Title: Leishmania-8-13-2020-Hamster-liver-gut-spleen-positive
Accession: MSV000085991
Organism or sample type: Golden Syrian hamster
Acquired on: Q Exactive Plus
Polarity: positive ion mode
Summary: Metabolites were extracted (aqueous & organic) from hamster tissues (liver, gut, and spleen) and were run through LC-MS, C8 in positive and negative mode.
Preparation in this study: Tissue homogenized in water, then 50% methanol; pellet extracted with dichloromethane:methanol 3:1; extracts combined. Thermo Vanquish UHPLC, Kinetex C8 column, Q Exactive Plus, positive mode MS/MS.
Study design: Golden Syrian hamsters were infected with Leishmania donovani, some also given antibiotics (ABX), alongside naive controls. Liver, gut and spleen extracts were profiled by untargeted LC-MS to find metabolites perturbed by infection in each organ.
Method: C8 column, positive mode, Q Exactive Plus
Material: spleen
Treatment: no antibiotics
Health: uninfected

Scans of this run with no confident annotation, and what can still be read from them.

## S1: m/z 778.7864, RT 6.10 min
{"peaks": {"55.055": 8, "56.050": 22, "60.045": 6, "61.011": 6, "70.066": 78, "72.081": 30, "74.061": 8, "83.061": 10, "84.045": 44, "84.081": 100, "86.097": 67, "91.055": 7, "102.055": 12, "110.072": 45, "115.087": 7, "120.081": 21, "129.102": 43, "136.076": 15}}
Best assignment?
By mass alone: 120.081 C8H10N+, 115.087 C5H11N2O+, 102.055 C4H8NO2+, 91.055 C7H7+, 86.097 C5H12N+, 84.081 C5H10N+, 84.045 C4H6NO+, 83.061 C4H7N2+, 74.061 C3H8NO+, 72.081 C4H10N+, 70.066 C4H8N+, 60.045 C2H6NO+, 56.050 C3H6N+, 55.055 C4H7+. No formula scored well. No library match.

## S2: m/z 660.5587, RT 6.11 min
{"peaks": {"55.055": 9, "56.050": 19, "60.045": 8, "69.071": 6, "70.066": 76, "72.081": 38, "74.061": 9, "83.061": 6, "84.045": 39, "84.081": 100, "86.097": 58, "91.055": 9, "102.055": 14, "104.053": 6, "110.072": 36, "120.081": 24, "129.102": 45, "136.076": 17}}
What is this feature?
By mass alone: 120.081 C8H10N+, 102.055 C4H8NO2+, 91.055 C7H7+, 86.097 C5H12N+, 84.081 C5H10N+, 84.045 C4H6NO+, 83.061 C4H7N2+, 74.061 C3H8NO+, 72.081 C4H10N+, 70.066 C4H8N+, 69.071 C5H9+, 60.045 C2H6NO+, 56.050 C3H6N+, 55.055 C4H7+. No formula scored well. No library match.

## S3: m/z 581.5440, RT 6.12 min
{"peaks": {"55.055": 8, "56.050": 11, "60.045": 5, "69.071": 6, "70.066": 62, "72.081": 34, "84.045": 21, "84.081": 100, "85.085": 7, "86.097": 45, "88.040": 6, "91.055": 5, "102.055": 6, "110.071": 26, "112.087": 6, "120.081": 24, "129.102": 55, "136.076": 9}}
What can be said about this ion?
By mass alone: 120.081 C8H10N+, 112.087 C5H10N3+, 102.055 C4H8NO2+, 88.040 C3H6NO2+, 86.097 C5H12N+, 84.081 C5H10N+, 84.045 C4H6NO+, 72.081 C4H10N+, 70.066 C4H8N+, 69.071 C5H9+, 60.045 C2H6NO+, 56.050 C3H6N+, 55.055 C4H7+. No formula scored well. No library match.

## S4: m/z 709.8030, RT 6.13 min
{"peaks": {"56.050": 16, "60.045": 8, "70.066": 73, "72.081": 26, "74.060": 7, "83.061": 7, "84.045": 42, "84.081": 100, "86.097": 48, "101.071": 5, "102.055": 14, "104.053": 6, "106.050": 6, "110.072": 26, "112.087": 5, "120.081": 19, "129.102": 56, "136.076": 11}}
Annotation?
By mass alone: 120.081 C8H10N+, 106.050 C3H8NO3+, 102.055 C4H8NO2+, 101.071 C4H9N2O+, 86.097 C5H12N+, 84.081 C5H10N+, 84.045 C4H6NO+, 83.061 C4H7N2+, 74.060 C3H8NO+, 72.081 C4H10N+, 70.066 C4H8N+, 60.045 C2H6NO+, 56.050 C3H6N+. No formula scored well. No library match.

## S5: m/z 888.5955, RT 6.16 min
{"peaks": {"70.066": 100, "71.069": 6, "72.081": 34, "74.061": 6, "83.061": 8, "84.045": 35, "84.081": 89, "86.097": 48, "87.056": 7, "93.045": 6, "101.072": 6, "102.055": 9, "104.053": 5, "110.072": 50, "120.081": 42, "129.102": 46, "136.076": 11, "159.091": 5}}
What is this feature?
By mass alone: 159.091 C10H11N2+, 120.081 C8H10N+, 102.055 C4H8NO2+, 101.072 C4H9N2O+, 93.045 C5H5N2+, 87.056 C3H7N2O+, 86.097 C5H12N+, 84.081 C5H10N+, 84.045 C4H6NO+, 83.061 C4H7N2+, 74.061 C3H8NO+, 72.081 C4H10N+, 70.066 C4H8N+. No formula scored well. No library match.

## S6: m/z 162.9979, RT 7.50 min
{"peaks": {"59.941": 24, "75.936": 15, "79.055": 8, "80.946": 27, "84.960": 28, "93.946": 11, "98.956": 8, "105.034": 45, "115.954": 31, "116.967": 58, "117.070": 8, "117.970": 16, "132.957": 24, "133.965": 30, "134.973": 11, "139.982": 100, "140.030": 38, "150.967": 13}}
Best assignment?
Likely inorganic or metal-containing ion. This scan alone may not settle the call. (p = 0.77)
